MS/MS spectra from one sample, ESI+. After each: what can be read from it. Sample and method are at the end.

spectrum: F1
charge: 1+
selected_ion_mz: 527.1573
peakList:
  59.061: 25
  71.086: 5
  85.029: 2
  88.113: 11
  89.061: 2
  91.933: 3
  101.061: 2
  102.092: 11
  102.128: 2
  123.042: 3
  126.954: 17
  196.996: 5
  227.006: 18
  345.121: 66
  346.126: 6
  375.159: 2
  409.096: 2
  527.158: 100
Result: Small ions: 88.113 C5H14N+, 71.086 C5H11+, 59.061 C2H7N2+. Elutes at 112 s.

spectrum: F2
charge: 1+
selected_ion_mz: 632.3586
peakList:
  59.061: 12  # C2H7N2+
  85.066: 2
  88.113: 2
  91.932: 4
  104.108: 2
  184.074: 7
  190.123: 2
  218.133: 2
  218.155: 100  # C14H20NO+
  219.159: 10
  299.140: 12  # C17H19N2O3+
  300.144: 7
Result: Tentative composition C39H46N5O3+. Estimated probability 0.64. Elutes at 125 s.

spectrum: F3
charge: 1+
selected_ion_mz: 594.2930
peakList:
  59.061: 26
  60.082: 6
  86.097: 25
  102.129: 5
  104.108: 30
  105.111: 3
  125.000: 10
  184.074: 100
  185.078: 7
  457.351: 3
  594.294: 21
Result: Small ions: 104.108 C5H14NO+, 86.097 C5H12N+, 60.082 C3H10N+, 59.061 C2H7N2+. Commonly read as 104.108 (choline), though other structures fit. Elutes at 210 s.

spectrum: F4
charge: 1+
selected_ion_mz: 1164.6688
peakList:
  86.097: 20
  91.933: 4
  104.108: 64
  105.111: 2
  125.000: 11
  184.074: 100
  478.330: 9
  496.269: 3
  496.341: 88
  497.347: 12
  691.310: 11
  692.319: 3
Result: Small ions: 104.108 C5H14NO+, 86.097 C5H12N+. Commonly read as 104.108 (choline), though other structures fit. Elutes at 264 s.

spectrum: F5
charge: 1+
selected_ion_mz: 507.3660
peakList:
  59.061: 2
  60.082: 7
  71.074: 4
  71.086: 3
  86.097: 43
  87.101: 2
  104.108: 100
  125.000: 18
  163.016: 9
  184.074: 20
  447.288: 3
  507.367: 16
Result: Tentative composition C26H53NO6P+. The selected precursor is its M+1 isotope peak. Estimated probability 0.57. Elutes at 278 s.

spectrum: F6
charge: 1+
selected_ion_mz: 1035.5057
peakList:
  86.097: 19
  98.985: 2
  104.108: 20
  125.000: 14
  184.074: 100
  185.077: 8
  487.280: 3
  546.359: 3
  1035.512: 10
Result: Small ions: 104.108 C5H14NO+, 86.097 C5H12N+. Commonly read as 104.108 (choline), though other structures fit. Elutes at 297 s.

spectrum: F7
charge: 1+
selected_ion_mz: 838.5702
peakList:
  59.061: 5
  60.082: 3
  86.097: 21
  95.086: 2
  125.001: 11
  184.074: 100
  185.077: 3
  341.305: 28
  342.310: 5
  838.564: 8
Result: Small ions: 86.097 C5H12N+, 59.061 C2H7N2+. Elutes at 571 s.

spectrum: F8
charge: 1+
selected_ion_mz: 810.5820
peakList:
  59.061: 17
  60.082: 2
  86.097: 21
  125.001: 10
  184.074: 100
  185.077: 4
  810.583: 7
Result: Small ions: 86.097 C5H12N+, 59.061 C2H7N2+. Elutes at 705 s.

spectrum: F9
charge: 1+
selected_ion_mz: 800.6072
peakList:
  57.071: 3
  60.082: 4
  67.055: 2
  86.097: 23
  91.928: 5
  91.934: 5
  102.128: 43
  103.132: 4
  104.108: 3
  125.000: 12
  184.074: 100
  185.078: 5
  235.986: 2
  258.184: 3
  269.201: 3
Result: Small ions: 102.128 C6H16N+, 86.097 C5H12N+. Elutes at 745 s.

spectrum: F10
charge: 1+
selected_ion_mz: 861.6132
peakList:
  60.082: 3
  86.097: 19  # C5H12N+
  104.108: 2
  125.000: 11  # C2H6O4P+
  184.074: 100
  185.078: 8
  186.079: 2
Result: Tentative composition C49H86N2O8P+. Elutes at 750 s.

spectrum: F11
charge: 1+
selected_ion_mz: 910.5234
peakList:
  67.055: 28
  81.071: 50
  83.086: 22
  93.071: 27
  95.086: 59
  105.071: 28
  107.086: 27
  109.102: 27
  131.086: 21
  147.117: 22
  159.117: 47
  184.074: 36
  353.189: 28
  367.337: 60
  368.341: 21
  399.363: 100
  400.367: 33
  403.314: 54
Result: Small ions: 159.117 C12H15+, 131.086 C10H11+, 109.102 C8H13+, 107.086 C8H11+, 105.071 C8H9+, 95.086 C7H11+, 93.071 C7H9+, 83.086 C6H11+, 81.071 C6H9+, 67.055 C5H7+. Elutes at 893 s.

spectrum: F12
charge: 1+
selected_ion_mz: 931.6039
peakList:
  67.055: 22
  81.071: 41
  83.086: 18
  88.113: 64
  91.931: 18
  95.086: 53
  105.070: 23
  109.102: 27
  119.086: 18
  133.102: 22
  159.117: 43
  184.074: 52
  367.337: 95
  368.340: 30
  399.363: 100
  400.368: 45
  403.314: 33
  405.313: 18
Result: Small ions: 119.086 C9H11+, 109.102 C8H13+, 105.070 C8H9+, 95.086 C7H11+, 88.113 C5H14N+, 83.086 C6H11+, 81.071 C6H9+, 67.055 C5H7+. Elutes at 897 s.

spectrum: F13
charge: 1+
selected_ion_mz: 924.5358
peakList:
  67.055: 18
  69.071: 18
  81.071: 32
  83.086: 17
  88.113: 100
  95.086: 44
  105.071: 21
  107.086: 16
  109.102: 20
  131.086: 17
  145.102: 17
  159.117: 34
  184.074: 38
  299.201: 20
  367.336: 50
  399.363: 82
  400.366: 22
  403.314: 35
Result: Small ions: 159.117 C12H15+, 131.086 C10H11+, 109.102 C8H13+, 107.086 C8H11+, 105.071 C8H9+, 95.086 C7H11+, 88.113 C5H14N+, 83.086 C6H11+, 81.071 C6H9+, 69.071 C5H9+, 67.055 C5H7+. Elutes at 905 s.

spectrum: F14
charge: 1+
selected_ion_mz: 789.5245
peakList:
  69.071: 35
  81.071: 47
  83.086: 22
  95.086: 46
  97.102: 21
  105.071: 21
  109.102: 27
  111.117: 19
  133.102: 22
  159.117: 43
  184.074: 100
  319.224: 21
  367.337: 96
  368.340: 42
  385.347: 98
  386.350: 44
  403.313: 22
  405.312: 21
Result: Small ions: 133.102 C10H13+, 111.117 C8H15+, 109.102 C8H13+, 105.071 C8H9+, 97.102 C7H13+, 95.086 C7H11+, 83.086 C6H11+, 81.071 C6H9+, 69.071 C5H9+. Elutes at 905 s.

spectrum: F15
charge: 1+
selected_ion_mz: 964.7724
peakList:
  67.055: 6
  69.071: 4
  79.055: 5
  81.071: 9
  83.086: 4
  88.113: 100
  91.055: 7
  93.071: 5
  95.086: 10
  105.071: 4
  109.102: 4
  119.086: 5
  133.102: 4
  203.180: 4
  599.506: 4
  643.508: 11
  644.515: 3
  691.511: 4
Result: Small ions: 95.086 C7H11+, 91.055 C7H7+, 88.113 C5H14N+, 81.071 C6H9+, 67.055 C5H7+. Elutes at 945 s.

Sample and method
Organism or sample type: Homo sapiens
Mass spectrometer: Q-Exactive
Preparation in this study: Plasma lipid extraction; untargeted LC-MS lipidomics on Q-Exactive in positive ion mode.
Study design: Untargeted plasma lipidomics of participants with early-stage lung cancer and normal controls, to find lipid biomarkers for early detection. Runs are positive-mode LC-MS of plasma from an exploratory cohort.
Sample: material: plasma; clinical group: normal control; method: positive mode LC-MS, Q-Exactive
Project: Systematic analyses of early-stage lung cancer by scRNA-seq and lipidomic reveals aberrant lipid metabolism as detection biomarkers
